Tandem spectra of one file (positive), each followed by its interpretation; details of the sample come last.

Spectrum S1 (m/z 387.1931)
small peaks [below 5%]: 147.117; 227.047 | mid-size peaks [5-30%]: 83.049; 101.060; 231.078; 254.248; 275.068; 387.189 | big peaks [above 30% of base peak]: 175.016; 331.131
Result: Likely formula C21H26N2O5 ([M+H]+, ion C21H27N2O5+). Eluted at 9.7 min.

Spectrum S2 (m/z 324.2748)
small peaks [below 5%]: 261.185 | mid-size peaks [5-30%]: 107.070 [C4H11O3+ from *OCCOCCO]; 151.097 [C6H15O4+ from *OCCOCCOCCO]; 177.112 [C8H17O4+ from *CCOCCOCCOCCO]; 289.180; 307.191; 307.248 [C16H35O5+ loss of NH3] | big peaks [above 30% of base peak]: 89.060 [C4H9O2+ from *CCOCCO]; 133.086 [C6H13O3+ from *CCOCCOCCO]; 195.123 [C8H19O5+ from *OCCOCCOCCOCCO]
Result: [M+NH4]+ of C16H34O5, probably CCCCCCCCOCCOCCOCCOCCO. Likely class: Organooxygen compounds. Eluted at 9.7 min.
Candidates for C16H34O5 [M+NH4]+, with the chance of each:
CCCCCCCCOCCOCCOCCOCCO 0.72
none of these 0.28

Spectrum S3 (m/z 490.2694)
small peaks [below 5%]: 152.107; 385.191 | mid-size peaks [5-30%]: 91.054 [C7H7+]; 177.091 [C11H13O2+]; 252.102 [C16H14NO2+] | big peaks [above 30% of base peak]: 105.033 [C7H5O+]; 117.070 [C9H9+]; 134.096 [C9H12N+]; 194.117 [C11H16NO2+]; 224.107 [C15H14NO+]
Result: Best ion formula, uncertain: C29H36N3O4+. Eluted at 9.7 min.

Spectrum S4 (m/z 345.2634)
big peaks [above 30% of base peak]: 81.070 [C6H9+]; 85.101 [C6H13+]; 93.070 [C7H9+]; 95.086 [C7H11+]; 113.096 [C7H13O+]; 121.101 [C9H13+]; 139.112 [C9H15O+]; 277.216 [C18H29O2+ loss of CH8O3]; 295.227 [C18H31O3+ loss of CH6O2]; 309.243 [C19H33O3+ loss of 2 H2O]
Result: Tentatively the lipid FA 18:1;O3 methyl ester (C19H36O5, [M+H]+). Eluted at 9.7 min.

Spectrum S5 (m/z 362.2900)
mid-size peaks [5-30%]: 81.070 [C6H9+]; 217.144 [C11H21O4+] | big peaks [above 30% of base peak]: 85.101 [C6H13+]; 95.086 [C7H11+]; 113.096 [C7H13O+]; 121.101 [C9H13+]; 139.112 [C9H15O+]; 277.216 [C18H29O2+ loss of CH11NO3]; 295.227 [C18H31O3+ loss of CH9NO2]; 309.242 [C19H33O3+ loss of 2 H2O + NH3]
Result: Tentatively the lipid FA 18:1;O3 methyl ester (C19H36O5, [M+NH4]+). Eluted at 9.7 min.

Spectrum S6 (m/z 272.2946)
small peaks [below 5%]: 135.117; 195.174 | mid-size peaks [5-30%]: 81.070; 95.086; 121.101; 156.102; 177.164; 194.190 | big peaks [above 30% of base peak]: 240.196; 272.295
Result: Ion formula C17H38NO+; adduct and structure open. This scan alone may not settle the call. Eluted at 9.7 min.

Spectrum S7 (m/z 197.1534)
small peaks [below 5%]: 81.070 [C6H9+]; 109.065 [C7H9O+ loss of C5H12O] | mid-size peaks [5-30%]: 95.086 [C7H11+]; 109.101 [C8H13+ loss of C4H8O2]; 123.080 [C8H11O+ loss of C4H10O]; 127.075 [C7H11O2+ loss of C5H10]; 141.091 [C8H13O2+ loss of C4H8]; 151.148 [C11H19+ loss of CH2O2]; 165.070 | big peaks [above 30% of base peak]: 197.154 [C12H21O2+ (precursor)]
Result: Likely formula C12H20O2 ([M+H]+, ion C12H21O2+). Eluted at 9.7 min.
Candidates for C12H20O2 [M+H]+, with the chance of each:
3,4,5-Trimethyl-5-pentyl-5H-furan-2-one, CCCCCC1(C)OC(=O)C(C)=C1C 0.09
2-hexyl-2,5-dimethylfuran-3-one, CCCCCCC1(C)OC(C)=CC1=O 0.04
4-hexyl-5,5-dimethylfuran-2-one, CCCCCCC1=CC(=O)OC1(C)C 0.03
none of these 0.84

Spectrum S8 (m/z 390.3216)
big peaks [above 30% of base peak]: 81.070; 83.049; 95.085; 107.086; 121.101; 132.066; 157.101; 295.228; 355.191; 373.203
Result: Low-mass fragments fit 157.101 C12H13+, 132.066 C5H10NO3+, 121.101 C9H13+, 107.086 C8H11+, 95.085 C7H11+, 83.049 C5H7O+, 81.070 C6H9+. Eluted at 9.7 min.

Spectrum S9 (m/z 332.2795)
mid-size peaks [5-30%]: 83.086 [C6H11+]; 93.070 [C7H9+]; 107.086 [C8H11+]; 109.101 [C8H13+]; 121.101 [C9H13+]; 153.127 [C10H17O+]; 284.295 | big peaks [above 30% of base peak]: 95.086 [C7H11+]; 135.117 [C10H15+]; 191.179
Result: Likely formula C18H34O4 ([M+NH4]+, ion C18H38NO4+). Eluted at 9.7 min.
Candidates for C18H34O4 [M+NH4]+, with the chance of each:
CC(C)CC(C)(C#CC(C)(CC(C)C)OCCO)OCCO 0.29
none of these 0.71

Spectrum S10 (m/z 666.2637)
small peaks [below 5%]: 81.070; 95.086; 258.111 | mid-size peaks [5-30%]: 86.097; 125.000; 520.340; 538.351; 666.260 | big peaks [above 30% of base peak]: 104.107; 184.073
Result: Low-mass fragments fit 104.107 C5H14NO+, 86.097 C5H12N+. Often a marker: 104.107 (choline); isomers are possible. Eluted at 9.8 min.

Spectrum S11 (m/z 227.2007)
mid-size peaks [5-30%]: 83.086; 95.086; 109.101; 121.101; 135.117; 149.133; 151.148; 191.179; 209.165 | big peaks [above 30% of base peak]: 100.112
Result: Likely formula C14H26O2 ([M+H]+, ion C14H27O2+). Much of the strong signal is not assigned to this ion. Eluted at 9.8 min.

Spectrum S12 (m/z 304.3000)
mid-size peaks [5-30%]: 212.237 [C14H30N+ loss of C7H8] | big peaks [above 30% of base peak]: 91.054 [C7H7+]; 304.300 [C21H38N+ (precursor)]
Result: [M]+ of C21H38N: Benzododecinium, CCCCCCCCCCCC[N+](C)(C)Cc1ccccc1, or an isomer much like it. Likely class: Benzene and substituted derivatives. Eluted at 9.8 min.
Candidates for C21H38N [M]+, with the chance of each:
Benzododecinium, CCCCCCCCCCCC[N+](C)(C)Cc1ccccc1 0.97
none of these 0.03

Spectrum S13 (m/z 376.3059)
mid-size peaks [5-30%]: 83.086 [C6H11+]; 95.086 [C7H11+]; 107.086 [C8H11+]; 109.101 [C8H13+]; 139.003; 376.303 [C20H42NO5+ (precursor)] | big peaks [above 30% of base peak]: 121.101 [C9H13+]; 135.117 [C10H15+]; 157.013; 191.180 [C14H23+]
Result: Likely formula C20H38O5 ([M+NH4]+, ion C20H42NO5+). Eluted at 9.8 min.

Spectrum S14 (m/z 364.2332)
big peaks [above 30% of base peak]: 111.117 [C8H15+]; 113.060 [C6H9O2+]; 127.075 [C7H11O2+]; 129.018 [C5H5O4+]; 129.127 [C8H17O+]; 153.128 [C10H17O+]; 185.081 [C9H13O4+]; 283.192; 315.160; 347.186
Result: Likely formula C17H30O7 ([M+NH4]+, ion C17H34NO7+). Eluted at 9.9 min.

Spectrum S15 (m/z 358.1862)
small peaks [below 5%]: 207.138 [C13H19O2+]; 255.171 | mid-size peaks [5-30%]: 81.070 [C6H9+]; 95.086 [C7H11+]; 121.065 [C8H9O+]; 149.096 [C10H13O+]; 256.174; 269.138 [C14H21O5+ loss of C3H7NO2]; 326.216 | big peaks [above 30% of base peak]: 99.044 [C5H7O2+]
Result: Likely formula C17H24O7 ([M+NH4]+, ion C17H28NO7+). Eluted at 9.9 min.

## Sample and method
Source given for the study: environmental samples
Acquired on: Q Exactive
Study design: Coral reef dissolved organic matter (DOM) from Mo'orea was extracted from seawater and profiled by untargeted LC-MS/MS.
Material: seawater DOM (PPL extract)
Setting: coral reef, Mo'orea
Method: Q Exactive LC-MS/MS, PPL extract
Project: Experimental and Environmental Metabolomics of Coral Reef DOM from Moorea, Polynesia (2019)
